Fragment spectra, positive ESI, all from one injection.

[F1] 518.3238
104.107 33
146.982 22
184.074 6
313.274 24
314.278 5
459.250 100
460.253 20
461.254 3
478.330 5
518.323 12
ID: Mass differences fit C3H9N to 459.250. Main product ions: 313.274 C19H37O3+, 104.107 C5H14NO+. Composition C24H50NNaO7P+; not identified further. RT = 5.9 min

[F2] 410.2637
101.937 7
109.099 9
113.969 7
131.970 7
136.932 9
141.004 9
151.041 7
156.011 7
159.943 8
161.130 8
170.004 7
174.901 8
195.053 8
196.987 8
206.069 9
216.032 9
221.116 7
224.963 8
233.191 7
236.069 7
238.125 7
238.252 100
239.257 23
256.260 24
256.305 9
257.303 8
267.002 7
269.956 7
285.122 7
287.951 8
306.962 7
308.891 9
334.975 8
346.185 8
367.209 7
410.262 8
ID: A weak lead: LPE O-14:1, C19H40NO6P, [M+H]+. A better scan would help confirm this. RT = 5.2 min

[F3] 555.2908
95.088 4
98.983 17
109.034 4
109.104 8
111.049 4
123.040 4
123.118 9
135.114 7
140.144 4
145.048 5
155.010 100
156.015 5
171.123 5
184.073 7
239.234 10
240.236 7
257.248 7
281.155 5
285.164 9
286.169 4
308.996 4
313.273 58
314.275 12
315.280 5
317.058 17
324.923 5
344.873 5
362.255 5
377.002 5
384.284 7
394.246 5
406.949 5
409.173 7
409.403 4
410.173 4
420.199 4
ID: Main product ions: 313.273 C19H37O3+, 285.164 C22H21+, 155.010 C3H8O5P+. Probably LPI 16:0, C25H49O12P, as [M+H-H2O]+. RT = 5.6 min

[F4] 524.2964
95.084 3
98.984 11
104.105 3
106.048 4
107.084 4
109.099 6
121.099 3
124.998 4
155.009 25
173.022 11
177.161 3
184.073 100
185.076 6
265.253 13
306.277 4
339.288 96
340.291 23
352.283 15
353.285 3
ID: Fragment formulas: 339.288 C21H39O3+, 184.073 C5H15NO4P+, 155.009 C3H8O5P+. A weak lead: LPS 18:1, C24H46NO9P, [M+H]+. RT = 6.0 min

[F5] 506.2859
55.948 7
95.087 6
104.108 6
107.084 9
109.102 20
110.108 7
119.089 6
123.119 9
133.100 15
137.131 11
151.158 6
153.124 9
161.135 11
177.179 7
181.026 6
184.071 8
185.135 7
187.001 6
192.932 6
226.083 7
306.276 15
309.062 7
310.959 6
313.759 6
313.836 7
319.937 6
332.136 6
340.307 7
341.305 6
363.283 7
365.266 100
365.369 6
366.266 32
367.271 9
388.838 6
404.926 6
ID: Mass differences fit C2H8NO4P to 365.266. Main product ions: 365.266 C22H37O4+, 133.100 C10H13+, 109.102 C8H13+. Ion formula probably C24H45NO8P+. Class: Glycerophospholipids. RT = 6.0 min

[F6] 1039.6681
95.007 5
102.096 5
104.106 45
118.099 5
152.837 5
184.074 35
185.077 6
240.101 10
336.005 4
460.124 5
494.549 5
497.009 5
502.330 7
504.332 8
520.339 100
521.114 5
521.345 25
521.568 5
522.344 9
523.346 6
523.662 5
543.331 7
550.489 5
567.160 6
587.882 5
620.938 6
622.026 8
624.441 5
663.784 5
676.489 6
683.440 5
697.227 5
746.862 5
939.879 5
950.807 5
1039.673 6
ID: Ion formula probably C52H101N2O14P2+. A better scan would help confirm this. Some main peaks are unassigned, so the spectrum may be mixed. RT = 5.7 min

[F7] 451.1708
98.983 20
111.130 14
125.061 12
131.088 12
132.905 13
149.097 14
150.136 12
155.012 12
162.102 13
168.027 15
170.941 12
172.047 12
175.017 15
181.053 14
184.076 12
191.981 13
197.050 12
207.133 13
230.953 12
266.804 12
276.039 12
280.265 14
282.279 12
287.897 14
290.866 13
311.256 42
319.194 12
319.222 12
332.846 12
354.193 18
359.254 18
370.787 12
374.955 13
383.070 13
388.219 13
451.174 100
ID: Ion formula probably C24H28NaO7+. This ion alone may not settle the call. Some main peaks are unassigned, so the spectrum may be mixed. RT = 5.4 min

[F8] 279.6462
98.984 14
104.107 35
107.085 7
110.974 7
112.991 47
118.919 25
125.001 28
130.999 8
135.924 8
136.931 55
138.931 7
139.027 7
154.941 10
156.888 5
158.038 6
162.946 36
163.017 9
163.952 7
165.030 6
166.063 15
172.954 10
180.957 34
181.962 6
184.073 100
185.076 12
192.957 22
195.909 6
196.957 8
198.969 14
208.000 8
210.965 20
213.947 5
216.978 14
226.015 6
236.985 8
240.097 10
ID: Formula: undetermined. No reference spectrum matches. RT = 5.6 min

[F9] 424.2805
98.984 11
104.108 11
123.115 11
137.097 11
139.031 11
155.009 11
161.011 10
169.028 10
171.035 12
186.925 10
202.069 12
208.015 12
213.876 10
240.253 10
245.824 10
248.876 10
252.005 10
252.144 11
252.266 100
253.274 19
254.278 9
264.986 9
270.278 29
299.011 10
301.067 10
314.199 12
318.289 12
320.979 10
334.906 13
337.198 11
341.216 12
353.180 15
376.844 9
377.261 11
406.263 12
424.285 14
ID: Ion formula probably C20H43NO6P+. A better scan would help confirm this. RT = 5.7 min

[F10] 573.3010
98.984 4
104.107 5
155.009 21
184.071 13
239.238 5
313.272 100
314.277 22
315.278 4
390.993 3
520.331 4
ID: Fragments: 313.272 C19H37O3+, 155.009 C3H8O5P+. Probably LPI 16:0, C25H49O12P, as [M+H]+. RT = 5.6 min

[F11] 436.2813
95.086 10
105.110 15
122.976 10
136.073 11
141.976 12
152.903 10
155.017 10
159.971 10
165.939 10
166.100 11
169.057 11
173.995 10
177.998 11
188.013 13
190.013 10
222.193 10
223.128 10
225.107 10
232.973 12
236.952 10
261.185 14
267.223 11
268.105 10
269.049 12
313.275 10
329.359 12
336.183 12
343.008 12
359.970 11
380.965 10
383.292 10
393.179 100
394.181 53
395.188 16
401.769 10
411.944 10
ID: Ion formula probably C21H43NO6P+. A better scan would help confirm this. Some main peaks are unassigned, so the spectrum may be mixed. RT = 5.8 min

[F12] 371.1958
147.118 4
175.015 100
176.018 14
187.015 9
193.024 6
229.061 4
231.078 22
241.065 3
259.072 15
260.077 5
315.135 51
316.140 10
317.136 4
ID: Fragment formulas: 315.135 C15H24O5P+, 259.072 C11H16O5P+, 231.078 C10H16O4P+, 187.015 C7H8O4P+, 175.015 C6H8O4P+. Likely formula C19H31O5P ([M+H]+, ion C19H32O5P+). RT = 5.8 min.
Candidates for C19H31O5P [M+H]+, with the chance of each: CC1(CO)COP(=O)(Oc2ccc(C(C)(C)C)cc2C(C)(C)C)OC1 (in silico), p=0.15; none of these, p=0.85

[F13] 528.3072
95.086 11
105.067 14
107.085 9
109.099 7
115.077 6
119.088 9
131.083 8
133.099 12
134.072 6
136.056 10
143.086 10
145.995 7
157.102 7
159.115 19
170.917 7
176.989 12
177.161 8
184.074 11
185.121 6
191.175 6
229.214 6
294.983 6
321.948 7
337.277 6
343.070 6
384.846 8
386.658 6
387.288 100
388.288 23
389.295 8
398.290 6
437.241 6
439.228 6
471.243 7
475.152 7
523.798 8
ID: Mass differences fit C2H8NO4P to 387.288. Assigned ions: 387.288 C25H39O3+, 184.074 C5H15NO4P+, 143.086 C11H11+, 107.085 C8H11+, 95.086 C7H11+. Ion formula probably C27H47NO7P+. Class: Glycerophospholipids. RT = 5.8 min

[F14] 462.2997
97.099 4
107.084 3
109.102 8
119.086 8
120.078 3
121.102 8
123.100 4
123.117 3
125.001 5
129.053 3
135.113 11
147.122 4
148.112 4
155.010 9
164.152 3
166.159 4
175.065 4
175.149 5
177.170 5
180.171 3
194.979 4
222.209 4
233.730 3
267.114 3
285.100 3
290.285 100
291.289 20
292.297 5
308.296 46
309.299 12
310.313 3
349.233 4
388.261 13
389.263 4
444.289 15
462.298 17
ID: Mass differences fit H2O to 444.289. By mass alone: 109.102 C8H13+. Formula: undetermined. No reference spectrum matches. RT = 5.8 min

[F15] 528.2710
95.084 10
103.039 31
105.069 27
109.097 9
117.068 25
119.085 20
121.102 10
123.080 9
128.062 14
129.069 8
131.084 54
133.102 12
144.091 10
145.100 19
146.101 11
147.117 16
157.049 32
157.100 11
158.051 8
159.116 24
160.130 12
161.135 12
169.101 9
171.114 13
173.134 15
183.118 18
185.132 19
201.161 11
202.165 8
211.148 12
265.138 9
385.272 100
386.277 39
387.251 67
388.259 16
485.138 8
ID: Mass differences fit C2H8NO4P to 387.251. Ion formula probably C26H43NO8P+. This ion alone may not settle the call. RT = 5.5 min

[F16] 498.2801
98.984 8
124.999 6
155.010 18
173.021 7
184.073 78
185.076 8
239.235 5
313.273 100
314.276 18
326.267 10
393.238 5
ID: Fragments: 313.273 C19H37O3+, 184.073 C5H15NO4P+. A weak lead: LPS 16:0, C22H44NO9P, [M+H]+. RT = 5.7 min

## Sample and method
Organism or sample type: Homo sapiens
Mass spectrometer: maXis
Sample: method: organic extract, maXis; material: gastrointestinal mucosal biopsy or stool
Data set: Human dataset
Repository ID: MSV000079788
